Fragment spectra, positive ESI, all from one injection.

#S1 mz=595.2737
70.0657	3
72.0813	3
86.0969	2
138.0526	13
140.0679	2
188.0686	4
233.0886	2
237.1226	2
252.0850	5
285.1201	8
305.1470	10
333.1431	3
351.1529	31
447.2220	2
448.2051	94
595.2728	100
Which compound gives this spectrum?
Likely formula C29H40N4O8 ([M+Na]+, ion C29H40N4NaO8+). Retention 235 s.

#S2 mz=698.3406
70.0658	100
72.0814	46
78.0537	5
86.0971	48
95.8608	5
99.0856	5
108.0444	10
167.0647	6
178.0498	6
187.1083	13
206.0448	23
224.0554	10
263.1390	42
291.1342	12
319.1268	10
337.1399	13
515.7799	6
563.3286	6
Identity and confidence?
Low-mass fragments fit 108.0444 C6H6NO+, 86.0971 C5H12N+, 72.0814 C4H10N+, 70.0658 C4H8N+. Commonly read as 86.0971 (leucine or isoleucine immonium), 70.0658 (proline immonium), though other structures fit. Candidate ion formulas, none certain: C38H49N3NaO8+ 0.08. Retention 238 s.

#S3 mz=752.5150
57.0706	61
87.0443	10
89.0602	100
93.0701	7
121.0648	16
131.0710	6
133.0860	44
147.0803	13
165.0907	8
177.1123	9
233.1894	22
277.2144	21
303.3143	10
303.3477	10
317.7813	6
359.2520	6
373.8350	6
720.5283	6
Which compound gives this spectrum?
Likely CC(C)(C)CC(C)(C)c1ccc(OCCOCCOCCOCCOCCOCCOCCOCCOCCOCCOCCOCCO)cc1 (C38H70O13, [M+NH4]+). Retention 338 s.
Chance of each structure for C38H70O13 [M+NH4]+: CC(C)(C)CC(C)(C)c1ccc(OCCOCCOCCOCCOCCOCCOCCOCCOCCOCCOCCOCCO)cc1: 0.74; CCCCCCCCc1ccc(OCCOCCOCCOCCOCCOCCOCCOCCOCCOCCOCCOCCO)cc1: 0.04; other: 0.22
Annotated peaks: m/z 177.1123 C8H17O4+ from *CCOCCOCCOCCO; m/z 165.0907 C10H13O2+; m/z 147.0803 C10H11O+; m/z 133.0860 C6H13O3+ from *CCOCCOCCO; m/z 131.0710 C6H11O3+; m/z 121.0648 C8H9O+; m/z 93.0701 C7H9+; m/z 89.0602 C4H9O2+ from *CCOCCO; m/z 87.0443 C4H7O2+; m/z 57.0706 C4H9+ from *C(C)(C)C

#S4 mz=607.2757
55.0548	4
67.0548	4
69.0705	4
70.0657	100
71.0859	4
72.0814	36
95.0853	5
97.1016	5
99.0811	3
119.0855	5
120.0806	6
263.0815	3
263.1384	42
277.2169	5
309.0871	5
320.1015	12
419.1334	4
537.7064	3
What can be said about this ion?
Low-mass fragments fit 120.0806 C8H10N+, 97.1016 C7H13+, 72.0814 C4H10N+, 70.0657 C4H8N+. Commonly read as 70.0657 (proline immonium), though other structures fit. Retention 246 s.

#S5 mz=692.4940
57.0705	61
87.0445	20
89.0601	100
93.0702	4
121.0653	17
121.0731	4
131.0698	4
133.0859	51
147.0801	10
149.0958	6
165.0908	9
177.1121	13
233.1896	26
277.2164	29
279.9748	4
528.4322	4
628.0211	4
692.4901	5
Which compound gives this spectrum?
Low-mass fragments fit 133.0859 C6H13O3+, 121.0653 C8H9O+, 89.0601 C4H9O2+, 87.0445 C4H7O2+, 57.0705 C4H9+. Commonly read as 133.0859 (polyethylene glycol unit), 89.0601 (polyethylene glycol unit), though other structures fit. Retention 339 s.

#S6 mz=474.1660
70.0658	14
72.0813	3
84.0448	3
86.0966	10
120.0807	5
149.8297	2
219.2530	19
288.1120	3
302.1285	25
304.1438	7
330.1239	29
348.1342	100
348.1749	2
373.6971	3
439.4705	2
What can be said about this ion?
Low-mass fragments fit 120.0807 C8H10N+, 86.0966 C5H12N+. Retention 225 s.

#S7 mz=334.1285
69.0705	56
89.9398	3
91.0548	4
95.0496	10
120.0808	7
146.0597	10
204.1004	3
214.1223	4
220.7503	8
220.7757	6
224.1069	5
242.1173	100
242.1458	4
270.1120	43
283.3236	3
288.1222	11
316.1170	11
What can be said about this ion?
Likely formula C17H19NO6 ([M+H]+, ion C17H20NO6+). Class: Carboxylic acids and derivatives. Retention 213 s.
Annotated peaks: m/z 242.1173 C15H16NO2+ (C2H4O4 lost); m/z 224.1069 C15H14NO+; m/z 214.1223 C14H16NO+; m/z 146.0597 C9H8NO+; m/z 120.0808 C8H10N+; m/z 95.0496 C6H7O+; m/z 69.0705 C5H9+

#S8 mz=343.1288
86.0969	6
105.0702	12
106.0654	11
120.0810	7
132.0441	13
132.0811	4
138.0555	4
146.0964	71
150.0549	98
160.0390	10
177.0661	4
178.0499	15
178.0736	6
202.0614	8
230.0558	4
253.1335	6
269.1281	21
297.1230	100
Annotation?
Likely formula C18H18N2O5 ([M+H]+, ion C18H19N2O5+). Retention 233 s.
Annotated peaks: m/z 253.1335 C16H17N2O+ (C2H2O4 lost); m/z 178.0499 C9H8NO3+; m/z 160.0390 C9H6NO2+; m/z 150.0549 C8H8NO2+; m/z 146.0964 C10H12N+; m/z 138.0555 C7H8NO2+; m/z 132.0811 C9H10N+; m/z 132.0441 C8H6NO+; m/z 120.0810 C8H10N+; m/z 106.0654 C7H8N+; m/z 105.0702 C8H9+; m/z 86.0969 C5H12N+

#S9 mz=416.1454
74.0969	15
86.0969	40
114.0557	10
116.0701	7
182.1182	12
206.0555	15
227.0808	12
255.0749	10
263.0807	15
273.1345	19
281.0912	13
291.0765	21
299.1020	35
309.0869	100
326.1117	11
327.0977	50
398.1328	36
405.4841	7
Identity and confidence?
Low-mass fragments fit 114.0557 C5H8NO2+, 86.0969 C5H12N+, 74.0969 C4H12N+. Commonly read as 86.0969 (leucine or isoleucine immonium), though other structures fit. Candidate ion formulas, none certain: C16H28NNaO8P+ 0.10. Retention 205 s.

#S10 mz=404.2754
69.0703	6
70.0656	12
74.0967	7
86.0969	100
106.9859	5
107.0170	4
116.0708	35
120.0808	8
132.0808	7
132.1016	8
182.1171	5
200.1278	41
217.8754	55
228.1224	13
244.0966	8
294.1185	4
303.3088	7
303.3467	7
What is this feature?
Low-mass fragments fit 132.0808 C9H10N+, 120.0808 C8H10N+, 116.0708 C5H10NO2+, 86.0969 C5H12N+, 74.0967 C4H12N+, 70.0656 C4H8N+, 69.0703 C5H9+. Commonly read as 86.0969 (leucine or isoleucine immonium), though other structures fit. Retention 199 s.

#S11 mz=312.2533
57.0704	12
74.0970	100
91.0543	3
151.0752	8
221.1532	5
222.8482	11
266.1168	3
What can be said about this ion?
Tentative composition C18H34NO3+. Retention 264 s.
Annotated peaks: m/z 151.0752 C9H11O2+; m/z 74.0970 C4H12N+; m/z 57.0704 C4H9+

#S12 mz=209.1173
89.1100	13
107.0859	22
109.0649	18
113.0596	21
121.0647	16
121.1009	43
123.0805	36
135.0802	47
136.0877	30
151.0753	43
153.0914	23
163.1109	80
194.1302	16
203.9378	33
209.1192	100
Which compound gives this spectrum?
Composition C12H17O3+; not identified further. May be an in-source fragment. Retention 278 s.
Annotated peaks: m/z 209.1192 C12H17O3+ precursor; m/z 153.0914 C9H13O2+ (C3H4O lost); m/z 151.0753 C9H11O2+ (C3H6O lost); m/z 136.0877 C9H12O+•; m/z 135.0802 C9H11O+ (C3H6O2 lost); m/z 123.0805 C8H11O+ (C4H6O2 lost); m/z 121.1009 C9H13+ (C3H4O3 lost); m/z 121.0647 C8H9O+ (C4H8O2 lost); m/z 113.0596 C6H9O2+ (C6H8O lost); m/z 109.0649 C7H9O+; m/z 107.0859 C8H11+

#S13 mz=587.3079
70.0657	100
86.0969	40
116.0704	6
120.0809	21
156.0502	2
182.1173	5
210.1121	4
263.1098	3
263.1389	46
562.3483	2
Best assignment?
Low-mass fragments fit 120.0809 C8H10N+, 86.0969 C5H12N+, 70.0657 C4H8N+. Commonly read as 120.0809 (phenylalanine immonium), 86.0969 (leucine or isoleucine immonium), 70.0657 (proline immonium), though other structures fit. Candidate ion formulas, none certain: C30H43N4O8+ 0.12. Retention 248 s.

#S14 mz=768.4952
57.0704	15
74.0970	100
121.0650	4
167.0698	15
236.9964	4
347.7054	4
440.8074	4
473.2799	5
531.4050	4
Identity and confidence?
Low-mass fragments fit 74.0970 C4H12N+, 57.0704 C4H9+. Retention 397 s.

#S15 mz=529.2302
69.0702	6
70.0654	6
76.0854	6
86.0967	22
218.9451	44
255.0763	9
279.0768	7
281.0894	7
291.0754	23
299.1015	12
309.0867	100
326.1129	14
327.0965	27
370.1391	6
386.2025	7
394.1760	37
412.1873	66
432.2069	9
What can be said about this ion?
Low-mass fragments fit 86.0967 C5H12N+, 70.0654 C4H8N+, 69.0702 C5H9+. Commonly read as 86.0967 (leucine or isoleucine immonium), though other structures fit. Retention 238 s.

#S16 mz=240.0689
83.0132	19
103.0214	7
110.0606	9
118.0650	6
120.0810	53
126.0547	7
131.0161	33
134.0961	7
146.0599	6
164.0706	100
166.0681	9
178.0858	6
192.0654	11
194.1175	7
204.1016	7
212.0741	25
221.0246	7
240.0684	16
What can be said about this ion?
Tentative composition C11H14NO3S+. Retention 197 s.
Chance of each structure for C11H13NO3S [M+H]+: CSCCC1C(=O)OCc2ccc(C=O)n21: 0.10; other: 0.90
Annotated peaks: m/z 240.0684 C11H14NO3S+ precursor; m/z 212.0741 C10H14NO2S+ (CO lost); m/z 192.0654 C10H10NO3+ (CH4S lost); m/z 178.0858 C10H12NO2+ (CH2OS lost); m/z 166.0681 C9H12NS+ (C2H2O3 lost); m/z 164.0706 C9H10NO2+ (C2H4OS lost); m/z 146.0599 C9H8NO+ (C2H6O2S lost); m/z 134.0961 C9H12N+; m/z 131.0161 C5H7O2S+; m/z 126.0547 C6H8NO2+; m/z 120.0810 C8H10N+; m/z 118.0650 C8H8N+; m/z 110.0606 C6H8NO+; m/z 103.0214 C4H7OS+; m/z 83.0132 C4H3O2+

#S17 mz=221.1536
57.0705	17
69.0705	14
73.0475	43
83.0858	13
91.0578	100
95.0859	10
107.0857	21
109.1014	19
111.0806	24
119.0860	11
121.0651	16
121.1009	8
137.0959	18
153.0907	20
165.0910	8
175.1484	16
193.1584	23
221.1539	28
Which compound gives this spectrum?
Composition C14H21O2+; not identified further. Retention 355 s.
Annotated peaks: m/z 221.1539 C14H21O2+ precursor; m/z 193.1584 C13H21O+ (CO lost); m/z 175.1484 C13H19+ (CH2O2 lost); m/z 165.0910 C10H13O2+ (C4H8 lost); m/z 153.0907 C9H13O2+ (C5H8 lost); m/z 137.0959 C9H13O+ (C5H8O lost); m/z 121.1009 C9H13+; m/z 121.0651 C8H9O+; m/z 119.0860 C9H11+; m/z 111.0806 C7H11O+; m/z 109.1014 C8H13+; m/z 107.0857 C8H11+; m/z 95.0859 C7H11+; m/z 83.0858 C6H11+; m/z 69.0705 C5H9+; m/z 57.0705 C4H9+

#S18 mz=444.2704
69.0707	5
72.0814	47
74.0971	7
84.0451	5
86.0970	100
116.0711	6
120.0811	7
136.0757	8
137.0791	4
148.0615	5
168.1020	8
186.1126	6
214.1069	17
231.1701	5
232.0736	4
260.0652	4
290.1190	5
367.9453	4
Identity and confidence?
Tentative composition C21H38N3O7+. Retention 193 s.
Annotated peaks: m/z 231.1701 C11H23N2O3+; m/z 186.1126 C9H16NO3+; m/z 168.1020 C9H14NO2+; m/z 148.0615 C5H10NO4+; m/z 136.0757 C8H10NO+; m/z 120.0811 C8H10N+; m/z 116.0711 C5H10NO2+; m/z 86.0970 C5H12N+; m/z 84.0451 C4H6NO+; m/z 74.0971 C4H12N+; m/z 72.0814 C4H10N+; m/z 69.0707 C5H9+

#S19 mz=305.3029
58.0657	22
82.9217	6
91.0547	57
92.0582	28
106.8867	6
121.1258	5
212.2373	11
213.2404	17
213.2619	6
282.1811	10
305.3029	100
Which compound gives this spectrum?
Composition C21H38N+; not identified further. What was isolated is the M+1 isotope of that ion. Retention 345 s.

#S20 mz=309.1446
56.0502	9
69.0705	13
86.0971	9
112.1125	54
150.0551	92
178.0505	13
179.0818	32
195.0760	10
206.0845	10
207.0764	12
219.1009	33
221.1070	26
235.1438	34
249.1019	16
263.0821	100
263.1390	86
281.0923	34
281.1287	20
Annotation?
Likely formula C15H20N2O5 ([M+H]+, ion C15H21N2O5+). Retention 225 s.
Annotated peaks: m/z 263.1390 C14H19N2O3+ (CH2O2 lost); m/z 235.1438 C13H19N2O2+ (C2H2O3 lost); m/z 207.0764 C10H11N2O3+; m/z 195.0760 C9H11N2O3+; m/z 179.0818 C9H11N2O2+; m/z 178.0505 C9H8NO3+; m/z 150.0551 C8H8NO2+; m/z 112.1125 C7H14N+; m/z 86.0971 C5H12N+; m/z 69.0705 C5H9+; m/z 56.0502 C3H6N+

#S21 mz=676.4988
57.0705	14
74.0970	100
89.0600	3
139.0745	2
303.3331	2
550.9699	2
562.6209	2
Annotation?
Low-mass fragments fit 74.0970 C4H12N+, 57.0705 C4H9+. Candidate ion formulas, none certain: C36H70NO10+ 0.39. Retention 340 s.

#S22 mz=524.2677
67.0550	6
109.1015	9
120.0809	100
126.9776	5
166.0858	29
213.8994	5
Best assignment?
Low-mass fragments fit 120.0809 C8H10N+, 109.1015 C8H13+. Commonly read as 120.0809 (phenylalanine immonium), though other structures fit. Retention 331 s.

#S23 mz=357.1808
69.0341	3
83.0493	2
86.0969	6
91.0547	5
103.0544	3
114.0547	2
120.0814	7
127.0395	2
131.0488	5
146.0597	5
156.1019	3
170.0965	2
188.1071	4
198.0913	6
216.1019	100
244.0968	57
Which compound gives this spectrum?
Likely formula C20H24N2O4 ([M+H]+, ion C20H25N2O4+). Retention 241 s.
Annotated peaks: m/z 244.0968 C14H14NO3+; m/z 216.1019 C13H14NO2+; m/z 198.0913 C13H12NO+; m/z 146.0597 C9H8NO+; m/z 131.0488 C9H7O+; m/z 120.0814 C8H10N+; m/z 91.0547 C7H7+; m/z 86.0969 C5H12N+

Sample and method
Organisms in the study include: Botrytis cinerea, Bacillus subtilis
MS platform: Q Exactive HF
Preparation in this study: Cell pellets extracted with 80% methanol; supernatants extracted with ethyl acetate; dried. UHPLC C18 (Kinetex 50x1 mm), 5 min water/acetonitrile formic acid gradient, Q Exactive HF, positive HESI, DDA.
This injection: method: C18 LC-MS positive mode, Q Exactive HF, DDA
Dataset: Botrytis-Bacillus - Interaction
MassIVE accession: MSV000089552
